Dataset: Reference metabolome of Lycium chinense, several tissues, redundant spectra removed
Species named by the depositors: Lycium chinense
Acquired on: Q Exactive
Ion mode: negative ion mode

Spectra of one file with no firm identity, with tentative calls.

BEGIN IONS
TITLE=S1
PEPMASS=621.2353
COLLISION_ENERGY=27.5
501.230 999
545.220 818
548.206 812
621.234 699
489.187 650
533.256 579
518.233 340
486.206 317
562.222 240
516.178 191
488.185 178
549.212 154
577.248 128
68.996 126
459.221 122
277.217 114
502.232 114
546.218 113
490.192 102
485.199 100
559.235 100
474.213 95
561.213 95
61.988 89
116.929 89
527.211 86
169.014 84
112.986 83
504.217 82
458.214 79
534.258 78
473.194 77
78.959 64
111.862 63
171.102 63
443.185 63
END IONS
Likely formula C35H34N4O7 ([M-H]-, ion C35H33N4O7-).
Peak formulas, by exact mass: m/z 621.234 C35H33N4O7- precursor; m/z 577.248 C34H33N4O5- (CO2 lost); m/z 562.222 C33H30N4O5-•; m/z 559.235 C34H31N4O4- (CH2O3 lost); m/z 546.218 C34H30N2O5-•; m/z 545.220 C33H29N4O4- (C2H4O3 lost); m/z 533.256 C33H33N4O3- (C2O4 lost); m/z 516.178 C28H26N3O7-; m/z 489.187 C34H23N3O-•; m/z 488.185 C27H26N3O6-; m/z 486.206 C28H28N3O5-; m/z 459.221 C30H27N4O-; m/z 458.214 C32H28NO2-; m/z 443.185 C23H27N2O7-

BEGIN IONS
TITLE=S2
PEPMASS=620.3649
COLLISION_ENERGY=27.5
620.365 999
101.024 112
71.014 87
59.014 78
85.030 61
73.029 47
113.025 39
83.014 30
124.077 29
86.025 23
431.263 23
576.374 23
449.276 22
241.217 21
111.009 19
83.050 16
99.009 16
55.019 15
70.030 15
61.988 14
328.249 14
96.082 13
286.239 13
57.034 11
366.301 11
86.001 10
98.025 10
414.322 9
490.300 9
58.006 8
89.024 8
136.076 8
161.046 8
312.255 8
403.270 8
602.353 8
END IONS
Best ion formula, uncertain: C30H54NO12-.
Peak formulas, by exact mass: m/z 620.365 C30H54NO12- precursor; m/z 449.276 C22H41O9-; m/z 403.270 C21H39O7-; m/z 312.255 C18H34NO3-; m/z 286.239 C16H32NO3-; m/z 241.217 C15H29O2-; m/z 161.046 C6H9O5-; m/z 136.076 C8H10NO-; m/z 124.077 C7H10NO-; m/z 113.025 C5H5O3-; m/z 111.009 C5H3O3-; m/z 101.024 C4H5O3-; m/z 99.009 C4H3O3-; m/z 98.025 C4H4NO2-; m/z 96.082 C6H10N-; m/z 89.024 C3H5O3-; m/z 86.025 C3H4NO2-; m/z 85.030 C4H5O2-; m/z 83.050 C5H7O-; m/z 83.014 C4H3O2-; m/z 73.029 C3H5O2-; m/z 71.014 C3H3O2-; m/z 70.030 C3H4NO-; m/z 59.014 C2H3O2-; m/z 57.034 C3H5O-; m/z 55.019 C3H3O-

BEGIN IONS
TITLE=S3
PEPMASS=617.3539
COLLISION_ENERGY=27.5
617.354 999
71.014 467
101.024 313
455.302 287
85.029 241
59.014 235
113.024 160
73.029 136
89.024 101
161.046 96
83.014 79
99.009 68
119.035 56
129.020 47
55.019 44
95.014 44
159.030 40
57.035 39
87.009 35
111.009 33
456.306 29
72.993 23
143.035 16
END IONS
Best ion formula, uncertain: C31H53O12-.
Peak formulas, by exact mass: m/z 617.354 C31H53O12- precursor; m/z 455.302 C25H43O7-; m/z 161.046 C6H9O5-; m/z 159.030 C6H7O5-; m/z 129.020 C5H5O4-; m/z 119.035 C4H7O4-; m/z 113.024 C5H5O3-; m/z 111.009 C5H3O3-; m/z 101.024 C4H5O3-; m/z 99.009 C4H3O3-; m/z 95.014 C5H3O2-; m/z 89.024 C3H5O3-; m/z 87.009 C3H3O3-; m/z 85.029 C4H5O2-; m/z 83.014 C4H3O2-; m/z 73.029 C3H5O2-; m/z 72.993 C2HO3-; m/z 71.014 C3H3O2-; m/z 59.014 C2H3O2-; m/z 57.035 C3H5O-; m/z 55.019 C3H3O-

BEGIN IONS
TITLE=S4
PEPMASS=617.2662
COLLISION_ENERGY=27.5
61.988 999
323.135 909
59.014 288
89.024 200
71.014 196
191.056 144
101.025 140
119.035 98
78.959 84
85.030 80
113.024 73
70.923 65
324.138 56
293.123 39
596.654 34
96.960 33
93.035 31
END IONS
Fragments with one fitting formula: 113.024 C5H5O3-, 101.025 C4H5O3-, 89.024 C3H5O3-, 85.030 C4H5O2-, 71.014 C3H3O2-, 59.014 C2H3O2-. Possible markers: 89.024 (lactate). Formula: undetermined. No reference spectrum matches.

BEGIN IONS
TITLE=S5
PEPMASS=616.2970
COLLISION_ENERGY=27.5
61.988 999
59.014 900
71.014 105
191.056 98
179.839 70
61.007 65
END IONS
Formula candidates: C29H46NO13- (83% of fragment height). Under C29H46NO13-: fragment formulas: 191.056 C7H11O6-, 71.014 C3H3O2-, 59.014 C2H3O2-. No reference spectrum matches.

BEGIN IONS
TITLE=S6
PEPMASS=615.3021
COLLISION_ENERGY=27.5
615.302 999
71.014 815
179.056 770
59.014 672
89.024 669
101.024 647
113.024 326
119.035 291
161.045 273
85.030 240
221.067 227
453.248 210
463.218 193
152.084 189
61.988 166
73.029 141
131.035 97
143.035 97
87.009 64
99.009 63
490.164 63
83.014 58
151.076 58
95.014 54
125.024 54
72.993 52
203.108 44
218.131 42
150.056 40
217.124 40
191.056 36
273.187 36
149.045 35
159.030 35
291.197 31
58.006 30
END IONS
Best ion formula, uncertain: C30H47O13-.
Peak formulas, by exact mass: m/z 615.302 C30H47O13- precursor; m/z 463.218 C21H35O11-; m/z 273.187 C18H25O2-; m/z 221.067 C8H13O7-; m/z 217.124 C14H17O2-; m/z 203.108 C13H15O2-; m/z 191.056 C7H11O6-; m/z 179.056 C6H11O6-; m/z 161.045 C6H9O5-; m/z 159.030 C6H7O5-; m/z 152.084 C9H12O2-•; m/z 151.076 C9H11O2-; m/z 143.035 C6H7O4-; m/z 131.035 C5H7O4-; m/z 125.024 C6H5O3-; m/z 119.035 C4H7O4-; m/z 113.024 C5H5O3-; m/z 101.024 C4H5O3-; m/z 99.009 C4H3O3-; m/z 95.014 C5H3O2-; m/z 89.024 C3H5O3-; m/z 87.009 C3H3O3-; m/z 85.030 C4H5O2-; m/z 83.014 C4H3O2-; m/z 73.029 C3H5O2-; m/z 72.993 C2HO3-; m/z 71.014 C3H3O2-; m/z 59.014 C2H3O2-

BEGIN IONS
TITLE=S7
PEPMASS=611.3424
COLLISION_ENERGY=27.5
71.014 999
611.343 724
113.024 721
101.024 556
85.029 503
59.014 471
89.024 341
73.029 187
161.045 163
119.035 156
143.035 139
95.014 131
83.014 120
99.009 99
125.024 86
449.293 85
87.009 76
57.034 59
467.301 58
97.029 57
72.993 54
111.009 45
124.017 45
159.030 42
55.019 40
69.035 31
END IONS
Best ion formula, uncertain: C32H51O11-.
Peak formulas, by exact mass: m/z 611.343 C32H51O11- precursor; m/z 449.293 C26H41O6-; m/z 161.045 C6H9O5-; m/z 159.030 C6H7O5-; m/z 143.035 C6H7O4-; m/z 125.024 C6H5O3-; m/z 119.035 C4H7O4-; m/z 113.024 C5H5O3-; m/z 111.009 C5H3O3-; m/z 101.024 C4H5O3-; m/z 99.009 C4H3O3-; m/z 97.029 C5H5O2-; m/z 95.014 C5H3O2-; m/z 89.024 C3H5O3-; m/z 87.009 C3H3O3-; m/z 85.029 C4H5O2-; m/z 83.014 C4H3O2-; m/z 73.029 C3H5O2-; m/z 72.993 C2HO3-; m/z 71.014 C3H3O2-; m/z 59.014 C2H3O2-; m/z 57.034 C3H5O-; m/z 55.019 C3H3O-

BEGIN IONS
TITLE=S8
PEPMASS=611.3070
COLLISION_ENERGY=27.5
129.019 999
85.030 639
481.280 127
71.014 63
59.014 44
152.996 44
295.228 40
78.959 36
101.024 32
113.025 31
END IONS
Best ion formula, uncertain: C31H47O12-.
Peak formulas, by exact mass: m/z 481.280 C26H41O8-; m/z 295.228 C18H31O3-; m/z 129.019 C5H5O4-; m/z 85.030 C4H5O2-; m/z 71.014 C3H3O2-; m/z 59.014 C2H3O2-

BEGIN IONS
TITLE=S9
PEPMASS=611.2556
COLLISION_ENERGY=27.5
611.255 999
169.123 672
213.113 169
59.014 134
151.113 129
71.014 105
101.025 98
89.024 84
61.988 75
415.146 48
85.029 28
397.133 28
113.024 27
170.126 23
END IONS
Fragments with one fitting formula: 151.113 C10H15O-, 101.025 C4H5O3-, 89.024 C3H5O3-, 71.014 C3H3O2-, 59.014 C2H3O2-. Formula candidates: C39H35N2O5- (95% of fragment height). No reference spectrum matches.

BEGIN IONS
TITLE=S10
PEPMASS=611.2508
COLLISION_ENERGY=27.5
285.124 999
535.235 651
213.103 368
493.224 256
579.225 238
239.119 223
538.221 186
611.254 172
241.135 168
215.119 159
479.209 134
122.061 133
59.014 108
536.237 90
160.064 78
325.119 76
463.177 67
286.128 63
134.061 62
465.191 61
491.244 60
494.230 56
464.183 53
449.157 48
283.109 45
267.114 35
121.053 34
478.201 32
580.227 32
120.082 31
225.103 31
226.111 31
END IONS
Precursor loses CH4O to 579.225, C5H8O4 to 479.209. Fragments with one fitting formula: 134.061 C8H8NO-, 122.061 C7H8NO-, 59.014 C2H3O2-. Formula: undetermined. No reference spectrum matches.

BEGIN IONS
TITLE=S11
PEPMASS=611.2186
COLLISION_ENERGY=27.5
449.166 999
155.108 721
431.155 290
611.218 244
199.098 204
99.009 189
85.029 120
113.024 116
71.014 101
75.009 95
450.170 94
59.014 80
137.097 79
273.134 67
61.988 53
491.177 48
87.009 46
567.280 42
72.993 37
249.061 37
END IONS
Precursor loses C6H10O5 to 449.166, C6H12O6 to 431.155. Fragments with one fitting formula: 137.097 C9H13O-, 113.024 C5H5O3-, 99.009 C4H3O3-, 85.029 C4H5O2-, 75.009 C2H3O3-, 71.014 C3H3O2-, 59.014 C2H3O2-. Formula candidates: C30H35N4O8S- (97% of fragment height). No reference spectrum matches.

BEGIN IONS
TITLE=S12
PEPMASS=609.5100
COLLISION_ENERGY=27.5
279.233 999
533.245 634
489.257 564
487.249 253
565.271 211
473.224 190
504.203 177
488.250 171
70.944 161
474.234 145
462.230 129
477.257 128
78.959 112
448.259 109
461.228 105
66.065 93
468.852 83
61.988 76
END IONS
Best ion formula, uncertain: C37H69O6-. Much of the strong signal is not assigned to this ion.

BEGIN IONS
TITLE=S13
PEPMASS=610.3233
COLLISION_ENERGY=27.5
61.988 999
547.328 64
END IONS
Best ion formula, uncertain: C31H48NO11-.

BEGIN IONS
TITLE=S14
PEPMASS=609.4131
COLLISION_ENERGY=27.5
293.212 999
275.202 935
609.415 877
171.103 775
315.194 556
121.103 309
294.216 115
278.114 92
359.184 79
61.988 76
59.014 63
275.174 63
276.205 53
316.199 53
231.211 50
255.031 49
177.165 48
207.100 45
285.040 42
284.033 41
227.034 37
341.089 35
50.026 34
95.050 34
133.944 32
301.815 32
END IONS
Fragments with one fitting formula: 121.103 C9H13-, 59.014 C2H3O2-. Formula: undetermined. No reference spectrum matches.

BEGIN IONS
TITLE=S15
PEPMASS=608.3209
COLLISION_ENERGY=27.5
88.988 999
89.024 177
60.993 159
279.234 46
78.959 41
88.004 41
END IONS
Formula candidates: C28H51NO11P- (97% of fragment height). If right, neutral C28H52NO11P, [M-H]-. Under C28H51NO11P-: peaks explained: 279.234 C18H31O2-, 89.024 C3H5O3-, 88.988 C2HO4-, 88.004 C2H2NO3-, 78.959 O3P-, 60.993 CHO3-. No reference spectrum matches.

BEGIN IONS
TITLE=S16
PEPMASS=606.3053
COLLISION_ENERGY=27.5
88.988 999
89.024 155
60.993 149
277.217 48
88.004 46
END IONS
Formula candidates: C28H49NO11P- (95% of fragment height). If right, neutral C28H50NO11P, [M-H]-. Under C28H49NO11P-: peaks explained: 277.217 C18H29O2-, 89.024 C3H5O3-, 88.988 C2HO4-, 88.004 C2H2NO3-, 60.993 CHO3-. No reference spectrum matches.
